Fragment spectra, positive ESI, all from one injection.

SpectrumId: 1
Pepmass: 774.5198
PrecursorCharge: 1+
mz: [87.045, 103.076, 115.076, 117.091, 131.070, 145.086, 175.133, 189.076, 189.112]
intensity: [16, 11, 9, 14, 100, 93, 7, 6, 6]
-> Likely formula C37H72O15 ([M+NH4]+, ion C37H76NO15+). Estimated probability 0.76. Retention 10.3 min.
Assigned peaks: m/z 189.112 C9H17O4+; m/z 189.076 C8H13O5+; m/z 175.133 C9H19O3+; m/z 145.086 C7H13O3+; m/z 131.070 C6H11O3+; m/z 117.091 C6H13O2+; m/z 115.076 C6H11O2+; m/z 103.076 C5H11O2+; m/z 87.045 C4H7O2+

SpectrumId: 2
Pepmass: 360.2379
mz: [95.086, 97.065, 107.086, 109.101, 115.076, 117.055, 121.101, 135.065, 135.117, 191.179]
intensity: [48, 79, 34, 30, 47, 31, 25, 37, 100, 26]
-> Likely formula C18H30O6 ([M+NH4]+, ion C18H34NO6+). Estimated probability 0.90. Retention 10.4 min.
Assigned peaks: m/z 191.179 C14H23+; m/z 135.117 C10H15+; m/z 135.065 C5H11O4+; m/z 121.101 C9H13+; m/z 117.055 C5H9O3+; m/z 115.076 C6H11O2+; m/z 109.101 C8H13+; m/z 107.086 C8H11+; m/z 97.065 C6H9O+; m/z 95.086 C7H11+

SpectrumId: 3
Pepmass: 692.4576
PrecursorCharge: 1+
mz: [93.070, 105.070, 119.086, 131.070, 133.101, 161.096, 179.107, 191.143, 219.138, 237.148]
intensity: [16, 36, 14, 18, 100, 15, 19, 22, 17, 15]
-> Ion formula probably C35H66NO12+. Estimated probability 0.58. Retention 10.4 min.
Assigned peaks: m/z 237.148 C14H21O3+; m/z 219.138 C14H19O2+; m/z 191.143 C13H19O+; m/z 179.107 C11H15O2+; m/z 161.096 C11H13O+; m/z 133.101 C10H13+; m/z 131.070 C6H11O3+; m/z 119.086 C9H11+; m/z 105.070 C8H9+; m/z 93.070 C7H9+

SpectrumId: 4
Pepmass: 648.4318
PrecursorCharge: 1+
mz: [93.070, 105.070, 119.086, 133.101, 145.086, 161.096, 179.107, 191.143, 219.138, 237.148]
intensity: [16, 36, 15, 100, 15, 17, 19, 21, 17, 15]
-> Formula candidates: C33H62NO11+ (96% of fragment height). If right, neutral C33H58O11, [M+NH4]+. Assuming C33H62NO11+: fragments: 237.148 C14H21O3+, 219.138 C14H19O2+, 191.143 C13H19O+, 179.107 C11H15O2+, 161.096 C11H13O+, 145.086 C7H13O3+, 133.101 C10H13+, 119.086 C9H11+, 105.070 C8H9+, 93.070 C7H9+. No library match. Retention 10.4 min.

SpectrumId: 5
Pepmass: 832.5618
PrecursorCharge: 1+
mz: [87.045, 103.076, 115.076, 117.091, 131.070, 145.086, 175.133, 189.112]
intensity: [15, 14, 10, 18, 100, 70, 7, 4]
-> Ion formula probably C40H82NO16+. Estimated probability 0.55. Retention 10.4 min.
Assigned peaks: m/z 189.112 C9H17O4+; m/z 175.133 C9H19O3+; m/z 145.086 C7H13O3+; m/z 131.070 C6H11O3+; m/z 117.091 C6H13O2+; m/z 115.076 C6H11O2+; m/z 103.076 C5H11O2+; m/z 87.045 C4H7O2+

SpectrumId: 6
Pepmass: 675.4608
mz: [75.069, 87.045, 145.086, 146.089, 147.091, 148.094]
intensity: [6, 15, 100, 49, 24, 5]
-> Small ions: 145.086 C7H13O3+, 87.045 C4H7O2+. Formula: undetermined. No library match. Retention 10.4 min.

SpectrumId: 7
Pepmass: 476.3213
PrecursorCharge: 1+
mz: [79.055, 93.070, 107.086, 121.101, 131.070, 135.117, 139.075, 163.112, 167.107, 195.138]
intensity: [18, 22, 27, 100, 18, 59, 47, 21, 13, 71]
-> Ion formula probably C24H46NO8+. Estimated probability 0.56. Retention 10.4 min.
Assigned peaks: m/z 195.138 C12H19O2+; m/z 167.107 C10H15O2+; m/z 163.112 C11H15O+; m/z 139.075 C8H11O2+; m/z 135.117 C10H15+; m/z 131.070 C6H11O3+; m/z 121.101 C9H13+; m/z 107.086 C8H11+; m/z 93.070 C7H9+; m/z 79.055 C6H7+

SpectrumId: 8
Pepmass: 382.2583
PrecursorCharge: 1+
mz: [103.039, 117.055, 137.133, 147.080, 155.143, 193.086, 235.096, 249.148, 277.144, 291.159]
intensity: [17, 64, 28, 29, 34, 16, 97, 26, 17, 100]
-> Ion formula probably C21H36NO5+. Estimated probability 0.55. Retention 10.4 min.
Assigned peaks: m/z 249.148 C15H21O3+; m/z 193.086 C11H13O3+; m/z 155.143 C10H19O+; m/z 147.080 C10H11O+; m/z 137.133 C10H17+; m/z 117.055 C5H9O3+; m/z 103.039 C4H7O3+

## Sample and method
Source given for the study: environmental samples
Instrument: Q Exactive
Preparation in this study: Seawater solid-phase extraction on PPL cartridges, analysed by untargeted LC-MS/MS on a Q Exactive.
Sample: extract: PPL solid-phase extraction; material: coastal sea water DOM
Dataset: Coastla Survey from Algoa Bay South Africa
